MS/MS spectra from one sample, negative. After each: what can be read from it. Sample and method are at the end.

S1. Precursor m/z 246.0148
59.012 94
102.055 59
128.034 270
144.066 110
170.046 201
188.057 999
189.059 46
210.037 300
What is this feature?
Losses from the precursor: HCl to 210.037. No confident formula. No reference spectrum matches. Retention time: 126 s. CE 30.

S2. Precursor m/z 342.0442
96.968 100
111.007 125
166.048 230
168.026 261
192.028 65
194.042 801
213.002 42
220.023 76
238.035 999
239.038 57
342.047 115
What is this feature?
Ion C11H13NNaO10-, likely [M+Na-2H]- of C11H15NO10; structure open. Likely class: Carboxylic acids and derivatives. This ion alone may not settle the call. Retention time: 126 s. CE 30.
Fragment ions: 220.023 C10H6NO5- | 213.002 C8H5O7- | 194.042 C7H9NNaO4- | 168.026 C5H7NNaO4- | 166.048 C6H9NNaO3- | 111.007 C5H3O3-

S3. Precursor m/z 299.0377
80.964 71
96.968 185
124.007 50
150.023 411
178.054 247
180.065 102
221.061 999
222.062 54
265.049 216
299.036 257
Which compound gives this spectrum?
Losses from the precursor: H2S to 265.049. Tentative formulas, best first: C11H12ClN4O2S- 0.36. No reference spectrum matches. Retention time: 126 s. CE 30.

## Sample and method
Sample origin: Homo sapiens
Acquired on: Agilent 6545 QTOF
Extract: 80% methanol
Material: breast cancer cells
Genotype: control (empty vector)
Strain: MDA-MB-231
Run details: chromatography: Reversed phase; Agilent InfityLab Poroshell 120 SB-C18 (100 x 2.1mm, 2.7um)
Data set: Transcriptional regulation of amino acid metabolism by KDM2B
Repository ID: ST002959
